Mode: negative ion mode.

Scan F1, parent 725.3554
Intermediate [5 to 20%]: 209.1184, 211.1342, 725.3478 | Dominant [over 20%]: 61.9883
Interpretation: Candidate ion formulas, none certain: C41H49N4O8- (97% of fragment height). Collision energy 27.5.

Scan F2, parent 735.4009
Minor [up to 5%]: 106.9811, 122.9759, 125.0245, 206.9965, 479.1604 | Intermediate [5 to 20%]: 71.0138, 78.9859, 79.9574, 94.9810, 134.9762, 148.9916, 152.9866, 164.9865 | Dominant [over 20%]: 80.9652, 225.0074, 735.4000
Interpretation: C36H63O13S-; most likely C36H64O13S as [M-H]-. No structure assigned. Confidence 0.88. Collision energy 27.5.
Fragment ions: m/z 71.0138 C3H3O2-; m/z 78.9859 CH3O2S-; m/z 80.9652 HO3S-; m/z 94.9810 CH3O3S-; m/z 106.9811 C2H3O3S-; m/z 122.9759 C2H3O4S-; m/z 125.0245 C6H5O3-; m/z 134.9762 C3H3O4S-; m/z 148.9916 C4H5O4S-; m/z 152.9866 C3H5O5S-; m/z 164.9865 C4H5O5S-; m/z 206.9965 C6H7O6S-; m/z 225.0074 C6H9O7S-; m/z 479.1604 C20H31O11S-; m/z 735.4000 precursor

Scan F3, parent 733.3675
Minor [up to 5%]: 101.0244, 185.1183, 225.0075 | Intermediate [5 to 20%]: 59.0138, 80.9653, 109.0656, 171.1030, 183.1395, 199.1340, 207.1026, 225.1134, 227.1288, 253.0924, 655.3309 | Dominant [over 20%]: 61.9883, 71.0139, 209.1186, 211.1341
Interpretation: Fragments with one fitting formula: 171.1030 C9H15O3-, 109.0656 C7H9O-, 71.0139 C3H3O2-, 59.0138 C2H3O2-. Collision energy 27.5.

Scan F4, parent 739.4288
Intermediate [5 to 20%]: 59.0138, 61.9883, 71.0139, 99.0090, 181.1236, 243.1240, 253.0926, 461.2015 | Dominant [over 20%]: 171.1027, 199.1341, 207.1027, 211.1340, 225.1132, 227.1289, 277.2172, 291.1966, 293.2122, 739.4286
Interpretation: Candidate ion formulas, none certain: C39H63O13- (93% of fragment height). Under C39H63O13-: fragments: 293.2122 C18H29O3-, 291.1966 C18H27O3-, 277.2172 C18H29O2-, 253.0926 C9H17O8-, 243.1240 C12H19O5-, 227.1289 C12H19O4-, 225.1132 C12H17O4-, 211.1340 C12H19O3-, 207.1027 C12H15O3-, 199.1341 C11H19O3-, 181.1236 C11H17O2-, 171.1027 C9H15O3-, 99.0090 C4H3O3-, 71.0139 C3H3O2-, 59.0138 C2H3O2-. Collision energy 27.5.

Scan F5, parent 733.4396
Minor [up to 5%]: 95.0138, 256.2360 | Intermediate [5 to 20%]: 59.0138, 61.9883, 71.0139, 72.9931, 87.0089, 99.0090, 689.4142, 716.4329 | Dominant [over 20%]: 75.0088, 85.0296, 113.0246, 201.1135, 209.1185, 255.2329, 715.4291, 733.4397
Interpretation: Ion formula probably C37H65O14-. Confidence 0.81. Collision energy 27.5.
Fragment ions: m/z 59.0138 C2H3O2-; m/z 71.0139 C3H3O2-; m/z 72.9931 C2HO3-; m/z 75.0088 C2H3O3-; m/z 85.0296 C4H5O2-; m/z 87.0089 C3H3O3-; m/z 95.0138 C5H3O2-; m/z 99.0090 C4H3O3-; m/z 113.0246 C5H5O3-; m/z 201.1135 C10H17O4-; m/z 209.1185 C12H17O3-; m/z 255.2329 C16H31O2-; m/z 689.4142 C35H61O13- loss of C2H4O; m/z 715.4291 C37H63O13- loss of H2O; m/z 733.4397 precursor

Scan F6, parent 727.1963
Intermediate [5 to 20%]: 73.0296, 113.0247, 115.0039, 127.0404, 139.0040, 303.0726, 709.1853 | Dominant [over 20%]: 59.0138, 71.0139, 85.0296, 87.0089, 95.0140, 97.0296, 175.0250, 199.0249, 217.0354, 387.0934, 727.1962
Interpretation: C28H39O22-; most likely C28H40O22 as [M-H]-. No structure assigned. Confidence 0.75. Collision energy 27.5.
Fragment ions: m/z 59.0138 C2H3O2-; m/z 71.0139 C3H3O2-; m/z 73.0296 C3H5O2-; m/z 85.0296 C4H5O2-; m/z 87.0089 C3H3O3-; m/z 95.0140 C5H3O2-; m/z 97.0296 C5H5O2-; m/z 113.0247 C5H5O3-; m/z 115.0039 C4H3O4-; m/z 127.0404 C6H7O3-; m/z 175.0250 C6H7O6-; m/z 199.0249 C8H7O6-; m/z 217.0354 C8H9O7-; m/z 303.0726 C12H15O9-; m/z 387.0934 C16H19O11-; m/z 709.1853 C28H37O21- loss of H2O; m/z 727.1962 precursor

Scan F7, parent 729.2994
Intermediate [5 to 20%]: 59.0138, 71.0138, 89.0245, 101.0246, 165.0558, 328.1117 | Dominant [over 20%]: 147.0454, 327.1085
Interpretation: Fragments with one fitting formula: 101.0246 C4H5O3-, 89.0245 C3H5O3-, 71.0138 C3H3O2-, 59.0138 C2H3O2-. Collision energy 27.5.

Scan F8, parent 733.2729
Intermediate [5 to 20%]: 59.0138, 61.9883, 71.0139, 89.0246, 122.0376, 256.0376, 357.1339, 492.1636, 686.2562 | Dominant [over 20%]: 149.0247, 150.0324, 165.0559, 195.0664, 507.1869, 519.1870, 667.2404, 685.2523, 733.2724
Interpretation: Fragments with one fitting formula: 89.0246 C3H5O3-, 71.0139 C3H3O2-, 59.0138 C2H3O2-. Candidate ion formulas, none certain: C37H41N4O12- (96% of fragment height). Collision energy 27.5.

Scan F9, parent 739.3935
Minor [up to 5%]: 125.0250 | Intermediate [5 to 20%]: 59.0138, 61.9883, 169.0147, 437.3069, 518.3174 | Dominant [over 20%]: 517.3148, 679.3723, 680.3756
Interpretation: Losses from the precursor: C2H4O2 to 679.3723. Fragments with one fitting formula: 59.0138 C2H3O2-. Collision energy 27.5.

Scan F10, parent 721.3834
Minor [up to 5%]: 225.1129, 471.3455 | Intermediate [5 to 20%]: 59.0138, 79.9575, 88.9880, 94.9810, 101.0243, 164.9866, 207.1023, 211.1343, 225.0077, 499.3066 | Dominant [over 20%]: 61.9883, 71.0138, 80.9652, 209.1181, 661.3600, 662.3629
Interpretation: Fragments with one fitting formula: 101.0243 C4H5O3-, 71.0138 C3H3O2-, 59.0138 C2H3O2-. Collision energy 27.5.

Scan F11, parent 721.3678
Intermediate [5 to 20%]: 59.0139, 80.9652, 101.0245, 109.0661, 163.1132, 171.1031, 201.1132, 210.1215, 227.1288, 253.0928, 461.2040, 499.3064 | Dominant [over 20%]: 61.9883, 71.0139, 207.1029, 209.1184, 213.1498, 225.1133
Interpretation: Fragments with one fitting formula: 171.1031 C9H15O3-, 163.1132 C11H15O-, 109.0661 C7H9O-, 101.0245 C4H5O3-, 71.0139 C3H3O2-, 59.0139 C2H3O2-. Collision energy 27.5.

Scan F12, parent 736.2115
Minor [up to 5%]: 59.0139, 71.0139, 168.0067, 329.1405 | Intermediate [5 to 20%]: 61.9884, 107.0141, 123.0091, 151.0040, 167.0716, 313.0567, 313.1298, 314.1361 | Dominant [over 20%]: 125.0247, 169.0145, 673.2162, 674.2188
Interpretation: Fragments with one fitting formula: 167.0716 C9H11O3-, 125.0247 C6H5O3-. Collision energy 27.5.

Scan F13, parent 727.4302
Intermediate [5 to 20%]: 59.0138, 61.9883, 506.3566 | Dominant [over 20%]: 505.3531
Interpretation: C38H63O13-; most likely C36H60O11 as [M+CH3COO]-. No structure assigned. Confidence 0.86. Collision energy 27.5.
Fragment ions: m/z 59.0138 C2H3O2-; m/z 505.3531 C30H49O6-

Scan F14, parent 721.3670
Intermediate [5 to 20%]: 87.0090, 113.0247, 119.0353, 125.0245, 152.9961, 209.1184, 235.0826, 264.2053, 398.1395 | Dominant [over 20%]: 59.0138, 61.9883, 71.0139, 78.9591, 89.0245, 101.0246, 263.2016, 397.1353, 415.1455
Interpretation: Ion formula probably C34H57O16-. Confidence 0.59. Collision energy 27.5.
Fragment ions: m/z 59.0138 C2H3O2-; m/z 71.0139 C3H3O2-; m/z 87.0090 C3H3O3-; m/z 89.0245 C3H5O3-; m/z 101.0246 C4H5O3-; m/z 113.0247 C5H5O3-; m/z 119.0353 C4H7O4-; m/z 125.0245 C6H5O3-; m/z 209.1184 C12H17O3-; m/z 235.0826 C9H15O7-; m/z 263.2016 C17H27O2-; m/z 397.1353 C15H25O12-; m/z 415.1455 C15H27O13-

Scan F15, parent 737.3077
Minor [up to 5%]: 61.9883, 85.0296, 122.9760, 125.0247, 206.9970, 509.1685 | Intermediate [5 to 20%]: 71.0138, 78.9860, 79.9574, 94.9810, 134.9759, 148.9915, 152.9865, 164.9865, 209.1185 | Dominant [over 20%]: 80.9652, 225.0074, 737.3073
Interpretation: Ion formula probably C33H53O16S-. Confidence 0.77. Collision energy 27.5.
Fragment ions: m/z 71.0138 C3H3O2-; m/z 78.9860 CH3O2S-; m/z 80.9652 HO3S-; m/z 85.0296 C4H5O2-; m/z 94.9810 CH3O3S-; m/z 122.9760 C2H3O4S-; m/z 125.0247 C6H5O3-; m/z 134.9759 C3H3O4S-; m/z 148.9915 C4H5O4S-; m/z 152.9865 C3H5O5S-; m/z 164.9865 C4H5O5S-; m/z 206.9970 C6H7O6S-; m/z 209.1185 C12H17O3-; m/z 225.0074 C6H9O7S-; m/z 737.3073 precursor

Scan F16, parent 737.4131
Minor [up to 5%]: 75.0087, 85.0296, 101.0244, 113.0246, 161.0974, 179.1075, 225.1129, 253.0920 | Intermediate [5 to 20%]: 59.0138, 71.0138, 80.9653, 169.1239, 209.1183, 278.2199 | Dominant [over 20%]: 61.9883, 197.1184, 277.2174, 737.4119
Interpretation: Ion formula probably C39H61O13-. Confidence 0.81. Collision energy 27.5.
Fragment ions: m/z 59.0138 C2H3O2-; m/z 71.0138 C3H3O2-; m/z 75.0087 C2H3O3-; m/z 85.0296 C4H5O2-; m/z 101.0244 C4H5O3-; m/z 113.0246 C5H5O3-; m/z 161.0974 C11H13O-; m/z 169.1239 C10H17O2-; m/z 179.1075 C11H15O2-; m/z 197.1184 C11H17O3-; m/z 209.1183 C12H17O3-; m/z 225.1129 C12H17O4-; m/z 277.2174 C18H29O2-; m/z 737.4119 precursor

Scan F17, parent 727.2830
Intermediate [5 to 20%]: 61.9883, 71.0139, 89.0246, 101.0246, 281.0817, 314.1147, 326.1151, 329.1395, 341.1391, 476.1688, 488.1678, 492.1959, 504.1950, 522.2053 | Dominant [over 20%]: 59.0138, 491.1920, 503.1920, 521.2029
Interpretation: Fragments with one fitting formula: 101.0246 C4H5O3-, 89.0246 C3H5O3-, 71.0139 C3H3O2-, 59.0138 C2H3O2-. Collision energy 27.5.

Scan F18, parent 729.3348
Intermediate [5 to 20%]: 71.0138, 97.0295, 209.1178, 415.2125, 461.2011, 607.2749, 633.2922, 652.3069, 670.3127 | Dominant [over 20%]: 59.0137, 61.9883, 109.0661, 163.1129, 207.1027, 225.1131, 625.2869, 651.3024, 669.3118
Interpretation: Ion formula probably C35H53O16-. Confidence 0.60. Collision energy 27.5.
Fragment ions: m/z 59.0137 C2H3O2-; m/z 71.0138 C3H3O2-; m/z 97.0295 C5H5O2-; m/z 109.0661 C7H9O-; m/z 163.1129 C11H15O-; m/z 207.1027 C12H15O3-; m/z 209.1178 C12H17O3-; m/z 225.1131 C12H17O4-; m/z 415.2125 C24H31O6-; m/z 607.2749 C31H43O12-; m/z 625.2869 C31H45O13-; m/z 633.2922 C33H45O12- loss of C2H8O4; m/z 651.3024 C33H47O13- loss of C2H6O3; m/z 669.3118 C33H49O14- loss of C2H4O2

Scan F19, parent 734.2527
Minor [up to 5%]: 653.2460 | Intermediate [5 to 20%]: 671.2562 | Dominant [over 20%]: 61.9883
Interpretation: Candidate ion formulas, none certain: C31H44NO19- (97% of fragment height). Collision energy 27.5.

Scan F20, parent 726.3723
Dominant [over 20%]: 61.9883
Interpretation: Candidate ion formulas, none certain: C33H60NO14S- (100% of fragment height). Collision energy 27.5.

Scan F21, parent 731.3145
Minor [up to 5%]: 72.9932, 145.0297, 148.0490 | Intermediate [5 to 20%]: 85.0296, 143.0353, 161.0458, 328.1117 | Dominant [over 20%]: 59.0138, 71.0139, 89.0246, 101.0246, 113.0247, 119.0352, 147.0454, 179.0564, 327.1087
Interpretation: Fragments with one fitting formula: 161.0458 C6H9O5-, 143.0353 C6H7O4-, 119.0352 C4H7O4-, 113.0247 C5H5O3-, 101.0246 C4H5O3-, 89.0246 C3H5O3-, 85.0296 C4H5O2-, 71.0139 C3H3O2-, 59.0138 C2H3O2-. Possible markers: 113.0247 (hexuronic acid or hexose fragment), 89.0246 (lactate). Candidate ion formulas, none certain: C34H51O17- (98% of fragment height). Collision energy 27.5.

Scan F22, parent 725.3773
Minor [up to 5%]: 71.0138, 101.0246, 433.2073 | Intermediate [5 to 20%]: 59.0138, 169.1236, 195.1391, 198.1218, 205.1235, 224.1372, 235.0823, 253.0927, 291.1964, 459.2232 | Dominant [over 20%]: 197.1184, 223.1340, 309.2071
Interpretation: Fragments with one fitting formula: 169.1236 C10H17O2-, 59.0138 C2H3O2-. Collision energy 27.5.

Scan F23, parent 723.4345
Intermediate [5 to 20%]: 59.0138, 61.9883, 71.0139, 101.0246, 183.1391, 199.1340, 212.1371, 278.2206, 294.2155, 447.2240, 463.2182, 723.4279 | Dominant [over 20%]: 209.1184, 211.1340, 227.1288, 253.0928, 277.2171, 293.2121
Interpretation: Fragments with one fitting formula: 101.0246 C4H5O3-, 71.0139 C3H3O2-, 59.0138 C2H3O2-. Collision energy 27.5.

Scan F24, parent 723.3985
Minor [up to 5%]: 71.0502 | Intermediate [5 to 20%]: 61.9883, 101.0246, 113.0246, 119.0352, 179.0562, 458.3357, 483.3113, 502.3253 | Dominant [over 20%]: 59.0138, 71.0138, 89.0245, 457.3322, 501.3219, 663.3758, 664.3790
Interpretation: Ion formula probably C38H59O13-. Confidence 0.78. Collision energy 27.5.
Fragment ions: m/z 59.0138 C2H3O2-; m/z 71.0138 C3H3O2-; m/z 71.0502 C4H7O-; m/z 89.0245 C3H5O3-; m/z 101.0246 C4H5O3-; m/z 113.0246 C5H5O3-; m/z 119.0352 C4H7O4-; m/z 179.0562 C6H11O6-; m/z 457.3322 C29H45O4-; m/z 483.3113 C30H43O5-; m/z 501.3219 C30H45O6-; m/z 663.3758 C36H55O11- loss of C2H4O2

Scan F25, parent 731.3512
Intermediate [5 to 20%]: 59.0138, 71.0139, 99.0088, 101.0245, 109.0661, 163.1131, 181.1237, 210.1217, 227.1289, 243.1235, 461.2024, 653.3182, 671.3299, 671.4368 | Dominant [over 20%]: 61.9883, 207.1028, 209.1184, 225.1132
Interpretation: Fragments with one fitting formula: 163.1131 C11H15O-, 109.0661 C7H9O-, 101.0245 C4H5O3-, 99.0088 C4H3O3-, 71.0139 C3H3O2-, 59.0138 C2H3O2-. Collision energy 27.5.

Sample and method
Source given for the study: Quercus aliena var. acutiserrata
Instrument: Q Exactive
Study: Reference metabolome of Quercus aliena var. acutiserrata, several tissues, redundant spectra removed
